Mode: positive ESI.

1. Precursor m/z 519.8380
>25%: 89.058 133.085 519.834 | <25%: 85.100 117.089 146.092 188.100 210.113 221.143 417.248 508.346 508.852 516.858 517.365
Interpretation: Low-mass fragments fit 89.058 C4H9O2+, 85.100 C6H13+. Possible markers: 89.058 (polyethylene glycol unit). It comes off at 405 s.

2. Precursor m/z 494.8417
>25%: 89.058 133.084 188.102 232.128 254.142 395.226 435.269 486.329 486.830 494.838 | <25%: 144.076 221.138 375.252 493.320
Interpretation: Low-mass fragments fit 89.058 C4H9O2+. Possible markers: 89.058 (polyethylene glycol unit). It comes off at 408 s.

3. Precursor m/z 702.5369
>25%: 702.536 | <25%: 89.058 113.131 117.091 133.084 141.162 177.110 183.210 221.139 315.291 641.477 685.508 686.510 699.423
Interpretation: Precursor loses NH3 to 685.508. Tentatively CCCCCCCCCCCCCOCCOCCOCCOCCOCCOCCOCCOCCOCCOCCOCCO or a related isomer (C35H72O12, [M+NH4]+). It comes off at 413 s.
Chance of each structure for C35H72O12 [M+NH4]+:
CCCCCCCCCCCCCOCCOCCOCCOCCOCCOCCOCCOCCOCCOCCOCCO 0.41
CC(C)CCCCCCCCCCOCCOCCOCCOCCOCCOCCOCCOCCOCCOCCOCCO 0.07
other 0.52

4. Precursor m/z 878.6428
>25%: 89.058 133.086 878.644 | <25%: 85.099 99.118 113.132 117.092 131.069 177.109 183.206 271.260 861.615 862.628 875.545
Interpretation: Precursor loses NH3 to 861.615. Ion formula probably C43H92NO16+. It comes off at 408 s.
Chance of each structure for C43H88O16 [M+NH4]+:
CCCCCCCCCCCCCOCCOCCOCCOCCOCCOCCOCCOCCOCCOCCOCCOCCOCCOCCOCCO 0.36
CC(C)CCCCCCCCCCOCCOCCOCCOCCOCCOCCOCCOCCOCCOCCOCCOCCOCCOCCOCCO 0.07
other 0.57

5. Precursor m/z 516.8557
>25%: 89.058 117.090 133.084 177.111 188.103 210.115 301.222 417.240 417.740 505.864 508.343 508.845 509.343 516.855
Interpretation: Low-mass fragments fit 89.058 C4H9O2+. Possible markers: 89.058 (polyethylene glycol unit). It comes off at 405 s.

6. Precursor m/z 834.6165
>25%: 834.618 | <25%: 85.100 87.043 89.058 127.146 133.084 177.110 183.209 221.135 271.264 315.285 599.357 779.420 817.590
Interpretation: Precursor loses NH3 to 817.590. Tentatively CCCCCCCCCCCCCOCCOCCOCCOCCOCCOCCOCCOCCOCCOCCOCCOCCOCCOCCO or a related isomer (C41H84O15, [M+NH4]+). Likely class: Organooxygen compounds. It comes off at 408 s.
Chance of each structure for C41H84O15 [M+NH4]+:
CCCCCCCCCCCCCOCCOCCOCCOCCOCCOCCOCCOCCOCCOCCOCCOCCOCCOCCO 0.37
CC(C)CCCCCCCCCCOCCOCCOCCOCCOCCOCCOCCOCCOCCOCCOCCOCCOCCOCCO 0.05
other 0.58

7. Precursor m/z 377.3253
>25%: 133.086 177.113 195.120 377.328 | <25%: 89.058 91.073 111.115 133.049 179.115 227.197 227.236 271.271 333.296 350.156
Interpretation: Tentatively 2-[2-[2-(2-tridecoxyethoxy)ethoxy]ethoxy]ethanol, CCCCCCCCCCCCCOCCOCCOCCOCCO or a related isomer (C21H44O5, [M+H]+). Likely class: Organooxygen compounds. It comes off at 422 s.
Chance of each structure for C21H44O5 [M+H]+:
2-[2-[2-(2-tridecoxyethoxy)ethoxy]ethoxy]ethanol, CCCCCCCCCCCCCOCCOCCOCCOCCO 0.54
2-[2-[2-[2-(11-methyldodecoxy)ethoxy]ethoxy]ethoxy]ethanol, CC(C)CCCCCCCCCCOCCOCCOCCOCCO 0.04
other 0.42

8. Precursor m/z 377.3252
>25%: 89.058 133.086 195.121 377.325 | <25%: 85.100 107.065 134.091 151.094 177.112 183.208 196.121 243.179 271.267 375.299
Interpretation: Tentatively 2-[2-[2-(2-tridecoxyethoxy)ethoxy]ethoxy]ethanol, CCCCCCCCCCCCCOCCOCCOCCOCCO or a related isomer (C21H44O5, [M+H]+). It comes off at 421 s.
Chance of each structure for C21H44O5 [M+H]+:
2-[2-[2-(2-tridecoxyethoxy)ethoxy]ethoxy]ethanol, CCCCCCCCCCCCCOCCOCCOCCOCCO 0.59
other 0.41

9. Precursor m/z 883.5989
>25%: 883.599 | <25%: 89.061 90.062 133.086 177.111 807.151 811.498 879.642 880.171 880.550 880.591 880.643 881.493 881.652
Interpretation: Ion formula probably C43H88NaO16+. This ion alone may not settle the call. It comes off at 409 s.

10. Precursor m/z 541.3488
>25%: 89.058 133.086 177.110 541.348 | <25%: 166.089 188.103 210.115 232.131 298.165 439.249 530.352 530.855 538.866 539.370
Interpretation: Low-mass fragments fit 89.058 C4H9O2+. Possible markers: 89.058 (polyethylene glycol unit). It comes off at 404 s.

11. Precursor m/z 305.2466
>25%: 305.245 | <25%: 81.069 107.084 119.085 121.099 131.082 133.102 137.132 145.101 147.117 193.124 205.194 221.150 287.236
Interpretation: Precursor loses H2O to 287.236. Ion formula C20H33O2+; adduct and structure open. It comes off at 434 s.

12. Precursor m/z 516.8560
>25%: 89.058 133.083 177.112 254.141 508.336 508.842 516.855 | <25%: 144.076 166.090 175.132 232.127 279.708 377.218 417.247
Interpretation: Low-mass fragments fit 89.058 C4H9O2+. Possible markers: 89.058 (polyethylene glycol unit). It comes off at 405 s.

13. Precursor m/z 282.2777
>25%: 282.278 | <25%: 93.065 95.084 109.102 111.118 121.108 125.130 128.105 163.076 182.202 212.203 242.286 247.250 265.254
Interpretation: Likely formula C18H35NO ([M+H]+, ion C18H36NO+). It comes off at 435 s.

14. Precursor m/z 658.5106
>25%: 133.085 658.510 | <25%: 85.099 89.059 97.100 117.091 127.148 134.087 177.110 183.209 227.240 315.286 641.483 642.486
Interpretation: Precursor loses NH3 to 641.483. Tentatively C13-Alcohol-10-ethoxylate, CCCCCCCCCCCCCOCCOCCOCCOCCOCCOCCOCCOCCOCCOCCO or a related isomer (C33H68O11, [M+NH4]+). It comes off at 414 s.
Chance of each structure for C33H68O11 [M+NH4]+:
C13-Alcohol-10-ethoxylate, CCCCCCCCCCCCCOCCOCCOCCOCCOCCOCCOCCOCCOCCOCCO 0.40
CC(C)CCCCCCCCCCOCCOCCOCCOCCOCCOCCOCCOCCOCCOCCO 0.07
other 0.53

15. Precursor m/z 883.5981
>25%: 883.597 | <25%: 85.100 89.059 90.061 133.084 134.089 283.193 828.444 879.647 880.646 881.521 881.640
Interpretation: Ion formula probably C43H88NaO16+. This ion alone may not settle the call. It comes off at 407 s.

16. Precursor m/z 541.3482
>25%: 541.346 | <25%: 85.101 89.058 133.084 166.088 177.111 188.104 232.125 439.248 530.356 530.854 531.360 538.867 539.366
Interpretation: Low-mass fragments fit 89.058 C4H9O2+, 85.101 C6H13+. Possible markers: 89.058 (polyethylene glycol unit). It comes off at 405 s.

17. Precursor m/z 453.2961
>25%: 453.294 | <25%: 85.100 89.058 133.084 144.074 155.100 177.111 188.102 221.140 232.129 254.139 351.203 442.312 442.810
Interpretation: Low-mass fragments fit 89.058 C4H9O2+, 85.100 C6H13+. Possible markers: 89.058 (polyethylene glycol unit). It comes off at 408 s.

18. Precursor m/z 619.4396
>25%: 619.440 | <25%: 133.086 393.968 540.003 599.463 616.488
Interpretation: Ion formula probably C31H64NaO10+. This ion alone may not settle the call. It comes off at 414 s.

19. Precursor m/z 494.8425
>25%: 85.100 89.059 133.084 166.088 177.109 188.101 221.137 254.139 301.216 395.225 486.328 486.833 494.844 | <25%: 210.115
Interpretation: Low-mass fragments fit 89.059 C4H9O2+, 85.100 C6H13+. Possible markers: 89.059 (polyethylene glycol unit). It comes off at 406 s.

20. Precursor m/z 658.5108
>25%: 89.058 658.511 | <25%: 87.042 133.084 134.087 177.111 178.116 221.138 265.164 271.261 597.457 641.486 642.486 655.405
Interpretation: Precursor loses NH3 to 641.486. Fragments: 133.084 C6H13O3+, 89.058 C4H9O2+. Tentatively C13-Alcohol-10-ethoxylate, CCCCCCCCCCCCCOCCOCCOCCOCCOCCOCCOCCOCCOCCOCCO or a related isomer (C33H68O11, [M+NH4]+). Likely class: Organooxygen compounds. It comes off at 415 s.
Chance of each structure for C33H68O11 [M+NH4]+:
C13-Alcohol-10-ethoxylate, CCCCCCCCCCCCCOCCOCCOCCOCCOCCOCCOCCOCCOCCOCCO 0.40
CC(C)CCCCCCCCCCOCCOCCOCCOCCOCCOCCOCCOCCOCCOCCO 0.07
other 0.53

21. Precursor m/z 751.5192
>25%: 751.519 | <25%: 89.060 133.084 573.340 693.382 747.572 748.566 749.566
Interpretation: Ion formula C37H76NaO13+; adduct and structure open. This ion alone may not settle the call. It comes off at 412 s.

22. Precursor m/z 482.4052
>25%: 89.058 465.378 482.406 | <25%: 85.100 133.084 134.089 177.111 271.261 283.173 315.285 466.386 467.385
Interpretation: Precursor loses NH3 to 465.378. Fragment formulas: 465.378 C25H53O7+, 283.173 C12H27O7+. Likely formula C25H52O7 ([M+NH4]+, ion C25H56NO7+). It comes off at 419 s.
Chance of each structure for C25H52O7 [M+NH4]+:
CCCCCCCCCCCCCOCCOCCOCCOCCOCCOCCO 0.33
CC(C)CCCCCCCCCCOCCOCCOCCOCCOCCOCCO 0.15
other 0.52

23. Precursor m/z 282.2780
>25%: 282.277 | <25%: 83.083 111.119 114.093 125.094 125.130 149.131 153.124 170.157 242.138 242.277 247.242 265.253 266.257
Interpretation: Precursor loses NH3 to 265.253, H2O + NH3 to 247.242. Likely formula C18H35NO ([M+H]+, ion C18H36NO+). It comes off at 433 s.

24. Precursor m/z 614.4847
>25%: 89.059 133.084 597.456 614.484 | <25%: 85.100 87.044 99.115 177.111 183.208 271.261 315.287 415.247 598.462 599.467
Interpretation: Precursor loses NH3 to 597.456. Tentatively CCCCCCCCCCCCCOCCOCCOCCOCCOCCOCCOCCOCCOCCO or a related isomer (C31H64O10, [M+NH4]+). It comes off at 415 s.
Chance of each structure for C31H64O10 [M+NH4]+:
CCCCCCCCCCCCCOCCOCCOCCOCCOCCOCCOCCOCCOCCO 0.37
CC(C)CCCCCCCCCCOCCOCCOCCOCCOCCOCCOCCOCCOCCO 0.06
CCCCCCCCCCC(C)COCCOCCOCCOCCOCCOCCOCCOCCOCCO 0.04
other 0.53

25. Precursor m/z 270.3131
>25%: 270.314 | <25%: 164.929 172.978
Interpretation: Ion formula probably C18H40N+. This scan alone may not settle the call. It comes off at 432 s.

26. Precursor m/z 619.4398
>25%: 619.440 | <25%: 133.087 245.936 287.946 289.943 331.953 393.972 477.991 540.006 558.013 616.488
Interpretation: Ion formula probably C31H64NaO10+. This ion alone may not settle the call. It comes off at 414 s.

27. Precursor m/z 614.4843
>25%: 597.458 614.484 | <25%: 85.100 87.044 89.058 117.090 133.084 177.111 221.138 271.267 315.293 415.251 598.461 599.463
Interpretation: Precursor loses NH3 to 597.458. Tentatively CCCCCCCCCCCCCOCCOCCOCCOCCOCCOCCOCCOCCOCCO or a related isomer (C31H64O10, [M+NH4]+). Likely class: Organooxygen compounds. It comes off at 414 s.
Chance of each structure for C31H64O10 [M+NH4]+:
CCCCCCCCCCCCCOCCOCCOCCOCCOCCOCCOCCOCCOCCO 0.37
CC(C)CCCCCCCCCCOCCOCCOCCOCCOCCOCCOCCOCCOCCO 0.06
CCCCCCCCCCC(C)COCCOCCOCCOCCOCCOCCOCCOCCOCCO 0.04
other 0.53

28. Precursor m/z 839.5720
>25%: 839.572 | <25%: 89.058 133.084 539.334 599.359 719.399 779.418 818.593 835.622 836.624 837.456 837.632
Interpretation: Ion formula probably C41H84NaO15+. This ion alone may not settle the call. It comes off at 408 s.

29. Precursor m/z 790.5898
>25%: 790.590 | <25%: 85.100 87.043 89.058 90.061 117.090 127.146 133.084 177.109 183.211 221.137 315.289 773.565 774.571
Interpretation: Precursor loses NH3 to 773.565. Peaks explained: 773.565 C39H81O14+, 89.058 C4H9O2+. Likely formula C39H80O14 ([M+NH4]+, ion C39H84NO14+). It comes off at 411 s.
Chance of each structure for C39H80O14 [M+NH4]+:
CCCCCCCCCCCCCOCCOCCOCCOCCOCCOCCOCCOCCOCCOCCOCCOCCOCCO 0.37
CC(C)CCCCCCCCCCOCCOCCOCCOCCOCCOCCOCCOCCOCCOCCOCCOCCOCCO 0.06
other 0.57

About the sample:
Sample origin: Homo sapiens
Instrument: maXis impact HD
Material: stool (fecal swab)
Method: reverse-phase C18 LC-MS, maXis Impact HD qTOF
Extract: 90% ethanol-water
Study: American Gut Phase 1 - Metabolomics
Accession: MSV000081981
